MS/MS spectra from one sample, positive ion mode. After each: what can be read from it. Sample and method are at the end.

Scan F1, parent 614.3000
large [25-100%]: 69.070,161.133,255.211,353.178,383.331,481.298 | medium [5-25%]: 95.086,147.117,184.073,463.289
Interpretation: Likely formula C27H48O10S2 ([M+NH4]+, ion C27H52NO10S2+). Class: Steroids and steroid derivatives. Confidence 0.90. Elutes at 3.9 min.
Peak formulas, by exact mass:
69.070 C5H9+
95.086 C7H11+
147.117 C11H15+
161.133 C12H17+
184.073 C9H12O4+•
255.211 C19H27+

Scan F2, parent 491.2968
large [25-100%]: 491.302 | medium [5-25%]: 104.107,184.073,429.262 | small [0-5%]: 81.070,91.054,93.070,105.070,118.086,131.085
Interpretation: Small ions: 131.085 C10H11+, 118.086 C5H12NO2+, 105.070 C8H9+, 104.107 C5H14NO+, 93.070 C7H9+, 91.054 C7H7+, 81.070 C6H9+. Possible markers: 104.107 (choline), 91.054 (benzyl or tropylium). No formula scored well. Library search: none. Elutes at 3.6 min.

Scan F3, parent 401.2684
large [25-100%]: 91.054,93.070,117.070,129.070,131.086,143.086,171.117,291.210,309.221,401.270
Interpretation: A weak lead: MG 22:6;O, C25H38O5, [M+H-H2O]+. Confidence 0.63. Elutes at 4.1 min.
Peak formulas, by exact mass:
91.054 C7H7+
93.070 C7H9+
117.070 C9H9+
129.070 C10H9+
131.086 C10H11+
143.086 C11H11+
171.117 C13H15+
291.210 C22H27+ (C3H10O4 lost)
309.221 C22H29O+ (C3H8O3 lost)
401.270 C25H37O4+ precursor

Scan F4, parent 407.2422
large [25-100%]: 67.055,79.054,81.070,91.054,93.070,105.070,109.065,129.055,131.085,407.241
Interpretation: Best ion formula, uncertain: C21H36NaO6+. This ion alone may not settle the call. Confidence 0.72. Elutes at 3.0 min.
Peak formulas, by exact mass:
67.055 C5H7+
79.054 C6H7+
81.070 C6H9+
91.054 C7H7+
93.070 C7H9+
105.070 C8H9+
109.065 C7H9O+
129.055 C6H9O3+
131.085 C10H11+
407.241 C21H36NaO6+ precursor

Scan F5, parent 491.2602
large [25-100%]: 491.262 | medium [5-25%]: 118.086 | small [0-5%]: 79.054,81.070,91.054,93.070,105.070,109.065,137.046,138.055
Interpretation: Small ions: 118.086 C5H12NO2+, 105.070 C8H9+, 93.070 C7H9+, 91.054 C7H7+, 81.070 C6H9+, 79.054 C6H7+. Possible markers: 91.054 (benzyl or tropylium). Formula candidates: C23H43N2O5S2+ 0.10. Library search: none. Elutes at 2.8 min.

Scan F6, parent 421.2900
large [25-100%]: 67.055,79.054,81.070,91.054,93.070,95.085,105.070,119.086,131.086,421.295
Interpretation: Small ions: 131.086 C10H11+, 119.086 C9H11+, 105.070 C8H9+, 95.085 C7H11+, 93.070 C7H9+, 91.054 C7H7+, 81.070 C6H9+, 79.054 C6H7+, 67.055 C5H7+. Possible markers: 91.054 (benzyl or tropylium). Formula candidates: C20H41N2O7+ 0.42. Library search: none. Elutes at 4.2 min.

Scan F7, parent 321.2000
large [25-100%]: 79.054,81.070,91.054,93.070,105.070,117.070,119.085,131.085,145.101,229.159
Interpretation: Small ions: 145.101 C11H13+, 131.085 C10H11+, 119.085 C9H11+, 117.070 C9H9+, 105.070 C8H9+, 93.070 C7H9+, 91.054 C7H7+, 81.070 C6H9+, 79.054 C6H7+. Possible markers: 91.054 (benzyl or tropylium). Formula candidates: C18H29N2OS+ 0.13. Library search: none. Elutes at 3.2 min.

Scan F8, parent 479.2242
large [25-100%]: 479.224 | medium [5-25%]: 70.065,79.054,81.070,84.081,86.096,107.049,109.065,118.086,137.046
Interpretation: Small ions: 118.086 C5H12NO2+, 109.065 C7H9O+, 86.096 C5H12N+, 84.081 C5H10N+, 81.070 C6H9+, 79.054 C6H7+, 70.065 C4H8N+. Possible markers: 84.081 (lysine or pipecolate immonium), 70.065 (proline immonium). No formula scored well. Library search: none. Elutes at 2.4 min.

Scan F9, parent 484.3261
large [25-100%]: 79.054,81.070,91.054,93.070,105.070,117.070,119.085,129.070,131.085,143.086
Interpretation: Likely formula C26H42O7 ([M+NH4]+, ion C26H46NO7+). Confidence 0.84. Elutes at 3.4 min.
Peak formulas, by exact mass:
79.054 C6H7+
81.070 C6H9+
91.054 C7H7+
93.070 C7H9+
105.070 C8H9+
117.070 C9H9+
119.085 C9H11+
129.070 C10H9+
131.085 C10H11+
143.086 C11H11+

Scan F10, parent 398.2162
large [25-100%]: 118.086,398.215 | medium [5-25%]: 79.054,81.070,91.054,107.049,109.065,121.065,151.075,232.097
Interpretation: Best ion formula, uncertain: C20H32NO7+. Confidence 0.57. Elutes at 2.3 min.
Peak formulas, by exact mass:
79.054 C6H7+
81.070 C6H9+
91.054 C7H7+
107.049 C7H7O+
109.065 C7H9O+
118.086 C5H12NO2+
121.065 C8H9O+
151.075 C9H11O2+
398.215 C20H32NO7+ precursor

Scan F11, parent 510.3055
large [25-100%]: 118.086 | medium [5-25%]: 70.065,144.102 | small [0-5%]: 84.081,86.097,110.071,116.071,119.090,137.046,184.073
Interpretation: Likely Colforsin daropate, C=CC1(C)CC(=O)C2(O)C(C)(O1)C(OC(C)=O)C(OC(=O)CCN(C)C)C1C(C)(C)CCC(O)C12C (C27H43NO8, [M+H]+). Confidence 0.80. Elutes at 2.4 min.
Peak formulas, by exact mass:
70.065 C4H8N+
86.097 C5H12N+
116.071 C5H10NO2+
118.086 C5H12NO2+
144.102 C7H14NO2+
Ranked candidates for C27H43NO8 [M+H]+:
Colforsin daropate, C=CC1(C)CC(=O)C2(O)C(C)(O1)C(OC(C)=O)C(OC(=O)CCN(C)C)C1C(C)(C)CCC(O)C12C 80%
C=CC1(C)CC(=O)C2(O)C(C)(O1)C(OC(C)=O)C(O)C1C(C)(C)CCC(OC(=O)C(C)NCC)C12C 6%
C=CC1(C)CC(=O)C2(O)C(C)(O1)C(OC(C)=O)C(OC(=O)C(C)N(C)C)C1C(C)(C)CCC(O)C12C 3%
none of these 11%

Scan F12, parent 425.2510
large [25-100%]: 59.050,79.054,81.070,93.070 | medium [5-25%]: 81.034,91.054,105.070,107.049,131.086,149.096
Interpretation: Best ion formula, uncertain: C21H38NaO7+. This ion alone may not settle the call. Confidence 0.66. Elutes at 3.9 min.
Peak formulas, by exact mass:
59.050 C3H7O+
79.054 C6H7+
81.034 C5H5O+
81.070 C6H9+
91.054 C7H7+
93.070 C7H9+
105.070 C8H9+
107.049 C7H7O+
131.086 C10H11+
149.096 C10H13O+

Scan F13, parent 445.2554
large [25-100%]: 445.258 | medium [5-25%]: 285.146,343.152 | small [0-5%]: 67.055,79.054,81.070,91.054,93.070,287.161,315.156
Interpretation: Best ion formula, uncertain: C24H38NaO6+. Confidence 0.55. Elutes at 3.8 min.
Peak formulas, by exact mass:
67.055 C5H7+
79.054 C6H7+
81.070 C6H9+
91.054 C7H7+
93.070 C7H9+
285.146 C16H22NaO3+ (C8H16O3 lost)
287.161 C16H24NaO3+ (C8H14O3 lost)
315.156 C17H24NaO4+ (C7H14O2 lost)
343.152 C18H24NaO5+ (C6H14O lost)
445.258 C24H38NaO6+ precursor

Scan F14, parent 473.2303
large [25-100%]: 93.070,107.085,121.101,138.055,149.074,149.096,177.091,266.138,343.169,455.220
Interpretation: Best ion formula, uncertain: C22H37N2O7S+. Confidence 0.53. Elutes at 2.9 min.
Peak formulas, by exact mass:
93.070 C7H9+
107.085 C8H11+
121.101 C9H13+
138.055 C7H8NO2+
149.074 C5H13N2OS+
149.096 C10H13O+
177.091 C11H13O2+
266.138 C14H20NO4+
343.169 C16H27N2O4S+ (C6H10O3 lost)
455.220 C22H35N2O6S+ (H2O lost)

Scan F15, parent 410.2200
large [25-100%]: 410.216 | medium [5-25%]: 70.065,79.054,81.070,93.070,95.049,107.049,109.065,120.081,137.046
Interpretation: Small ions: 120.081 C8H10N+, 109.065 C7H9O+, 107.049 C7H7O+, 95.049 C6H7O+, 93.070 C7H9+, 81.070 C6H9+, 79.054 C6H7+, 70.065 C4H8N+. Possible markers: 120.081 (phenylalanine immonium), 70.065 (proline immonium). No formula scored well. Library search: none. Elutes at 2.3 min.

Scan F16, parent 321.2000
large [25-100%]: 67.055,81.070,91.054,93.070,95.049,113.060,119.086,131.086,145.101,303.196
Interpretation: Small ions: 145.101 C11H13+, 131.086 C10H11+, 119.086 C9H11+, 113.060 C6H9O2+, 95.049 C6H7O+, 93.070 C7H9+, 91.054 C7H7+, 81.070 C6H9+, 67.055 C5H7+. Possible markers: 91.054 (benzyl or tropylium). No formula scored well. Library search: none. Elutes at 3.9 min.

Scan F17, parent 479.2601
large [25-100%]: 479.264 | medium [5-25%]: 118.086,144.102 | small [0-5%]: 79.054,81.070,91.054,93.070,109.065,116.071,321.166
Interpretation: Small ions: 144.102 C7H14NO2+, 118.086 C5H12NO2+, 116.071 C5H10NO2+, 109.065 C7H9O+, 93.070 C7H9+, 91.054 C7H7+, 81.070 C6H9+, 79.054 C6H7+. Possible markers: 91.054 (benzyl or tropylium). Formula candidates: C21H39N2O10+ 0.21. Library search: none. Elutes at 2.9 min.

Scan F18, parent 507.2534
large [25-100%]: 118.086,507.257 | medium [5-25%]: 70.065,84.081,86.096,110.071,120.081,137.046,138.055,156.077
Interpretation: Small ions: 156.077 C6H10N3O2+, 138.055 C7H8NO2+, 120.081 C8H10N+, 118.086 C5H12NO2+, 86.096 C5H12N+, 84.081 C5H10N+, 70.065 C4H8N+. Possible markers: 120.081 (phenylalanine immonium), 84.081 (lysine or pipecolate immonium), 70.065 (proline immonium). No formula scored well. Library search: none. Elutes at 2.4 min.

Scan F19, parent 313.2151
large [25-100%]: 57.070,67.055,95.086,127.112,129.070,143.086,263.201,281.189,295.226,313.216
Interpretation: The ion is C21H29O2+. A better scan would help confirm this. Confidence 0.94. Elutes at 4.3 min.
Peak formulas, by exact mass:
57.070 C4H9+
67.055 C5H7+
95.086 C7H11+
127.112 C8H15O+ (C13H14O lost)
129.070 C10H9+ (C11H20O2 lost)
143.086 C11H11+ (C10H18O2 lost)
263.201 C17H27O2+ (C4H2 lost)
281.189 C20H25O+ (CH4O lost)
313.216 C21H29O2+ precursor

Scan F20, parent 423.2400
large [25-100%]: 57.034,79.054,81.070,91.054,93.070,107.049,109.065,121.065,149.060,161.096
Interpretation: Best ion formula, uncertain: C24H31N4O3+. A better scan would help confirm this. Confidence 0.71. Elutes at 2.3 min.
Peak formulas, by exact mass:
57.034 C3H5O+
79.054 C6H7+
81.070 C6H9+
91.054 C7H7+
93.070 C7H9+
107.049 C7H7O+
109.065 C7H9O+
121.065 C8H9O+
149.060 C9H9O2+
161.096 C11H13O+

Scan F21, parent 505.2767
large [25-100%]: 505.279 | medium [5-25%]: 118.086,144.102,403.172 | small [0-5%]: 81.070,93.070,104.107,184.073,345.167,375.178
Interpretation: Best ion formula, uncertain: C26H42NaO8+. Confidence 0.58. Elutes at 3.1 min.
Peak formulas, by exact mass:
81.070 C6H9+
93.070 C7H9+
184.073 C9H12O4+•
345.167 C18H26NaO5+ (C8H16O3 lost)
375.178 C19H28NaO6+ (C7H14O2 lost)
403.172 C20H28NaO7+ (C6H14O lost)
505.279 C26H42NaO8+ precursor

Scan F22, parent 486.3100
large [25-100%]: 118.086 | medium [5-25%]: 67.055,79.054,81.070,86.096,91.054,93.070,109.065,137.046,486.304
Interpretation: Small ions: 137.046 C5H5N4O+, 118.086 C5H12NO2+, 93.070 C7H9+, 91.054 C7H7+, 86.096 C5H12N+, 81.070 C6H9+, 79.054 C6H7+, 67.055 C5H7+. Formula candidates: C31H40N3O2+ 0.21. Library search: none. Elutes at 2.5 min.

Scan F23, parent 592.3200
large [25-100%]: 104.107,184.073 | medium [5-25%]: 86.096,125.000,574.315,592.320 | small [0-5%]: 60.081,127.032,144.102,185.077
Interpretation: Likely formula C28H50NO10P ([M+H]+, ion C28H51NO10P+). A better scan would help confirm this. Confidence 0.81. Elutes at 2.6 min.
Peak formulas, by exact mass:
60.081 C3H10N+
86.096 C5H12N+
104.107 C5H14NO+
125.000 C2H6O4P+
184.073 C5H15NO4P+
574.315 C28H49NO9P+ (H2O lost)
592.320 C28H51NO10P+ precursor
Ranked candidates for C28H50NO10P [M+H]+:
2-(prostaglandin H2)-glycero-3-phosphocholine, CCCCCC(O)C=CC1C2CC(OO2)C1CC=CCCCC(=O)OC(CO)COP(=O)([O-])OCC[N+](C)(C)C 13%
2-(prostaglandin E2)-glycero-3-phosphocholine, CCCCCC(O)C=CC1C(O)CC(=O)C1CC=CCCCC(=O)OC(CO)COP(=O)([O-])OCC[N+](C)(C)C 9%
none of these 78%

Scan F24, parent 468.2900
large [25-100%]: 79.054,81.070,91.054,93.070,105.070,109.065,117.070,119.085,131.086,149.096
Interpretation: Small ions: 149.096 C10H13O+, 131.086 C10H11+, 119.085 C9H11+, 117.070 C9H9+, 109.065 C7H9O+, 105.070 C8H9+, 93.070 C7H9+, 91.054 C7H7+, 81.070 C6H9+, 79.054 C6H7+. Possible markers: 91.054 (benzyl or tropylium). Formula candidates: C32H38NO2+ 0.43; C22H47NO5PS+ 0.18. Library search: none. Elutes at 3.0 min.

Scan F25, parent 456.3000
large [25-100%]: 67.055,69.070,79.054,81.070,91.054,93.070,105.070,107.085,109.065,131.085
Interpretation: Small ions: 131.085 C10H11+, 109.065 C7H9O+, 107.085 C8H11+, 105.070 C8H9+, 93.070 C7H9+, 91.054 C7H7+, 81.070 C6H9+, 79.054 C6H7+, 69.070 C5H9+, 67.055 C5H7+. Possible markers: 91.054 (benzyl or tropylium). No formula scored well. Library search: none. Elutes at 3.5 min.

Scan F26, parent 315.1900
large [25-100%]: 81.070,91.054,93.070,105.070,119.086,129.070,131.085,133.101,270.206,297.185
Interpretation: Small ions: 133.101 C10H13+, 131.085 C10H11+, 129.070 C10H9+, 119.086 C9H11+, 105.070 C8H9+, 93.070 C7H9+, 91.054 C7H7+, 81.070 C6H9+. Possible markers: 91.054 (benzyl or tropylium). No formula scored well. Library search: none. Elutes at 2.4 min.

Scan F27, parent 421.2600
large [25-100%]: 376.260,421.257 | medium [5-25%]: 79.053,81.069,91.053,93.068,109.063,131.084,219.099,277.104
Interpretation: No formula scored well. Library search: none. Elutes at 3.7 min.

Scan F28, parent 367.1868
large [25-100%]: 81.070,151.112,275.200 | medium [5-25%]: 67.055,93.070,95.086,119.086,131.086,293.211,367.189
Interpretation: Best ion formula, uncertain: C21H28NaO4+. Confidence 0.66. Elutes at 4.3 min.
Peak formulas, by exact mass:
67.055 C5H7+
81.070 C6H9+
93.070 C7H9+
95.086 C7H11+
119.086 C9H11+
131.086 C10H11+
151.112 C10H15O+
275.200 C18H27O2+ (C3HNaO2 lost)
367.189 C21H28NaO4+ precursor
Ranked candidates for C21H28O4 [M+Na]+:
21-hydroxypregn-4-ene-3,11,20-trione, CC12CCC(=O)C=C1CCC1C2C(=O)CC2(C)C(C(=O)CO)CCC12 46%
none of these 54%

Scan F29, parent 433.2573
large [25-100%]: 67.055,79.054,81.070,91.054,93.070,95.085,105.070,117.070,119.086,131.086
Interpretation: Best ion formula, uncertain: C23H38NaO6+. This ion alone may not settle the call. Confidence 0.77. Elutes at 3.2 min.
Peak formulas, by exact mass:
67.055 C5H7+
79.054 C6H7+
81.070 C6H9+
91.054 C7H7+
93.070 C7H9+
95.085 C7H11+
105.070 C8H9+
117.070 C9H9+
119.086 C9H11+
131.086 C10H11+

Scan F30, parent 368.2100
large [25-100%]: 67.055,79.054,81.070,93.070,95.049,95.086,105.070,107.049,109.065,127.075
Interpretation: Small ions: 127.075 C7H11O2+, 109.065 C7H9O+, 107.049 C7H7O+, 105.070 C8H9+, 95.086 C7H11+, 95.049 C6H7O+, 93.070 C7H9+, 81.070 C6H9+, 79.054 C6H7+, 67.055 C5H7+. Formula candidates: C16H34NO6S+ 0.34. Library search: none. Elutes at 2.8 min.

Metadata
Source given for the study: environmental samples
MS platform: Q Exactive
Preparation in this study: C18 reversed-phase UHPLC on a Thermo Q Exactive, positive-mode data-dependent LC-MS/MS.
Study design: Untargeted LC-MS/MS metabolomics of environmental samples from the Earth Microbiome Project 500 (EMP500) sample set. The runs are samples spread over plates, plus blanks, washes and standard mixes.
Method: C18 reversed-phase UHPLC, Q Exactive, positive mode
Project: EMP 500 Metabolomics
Repository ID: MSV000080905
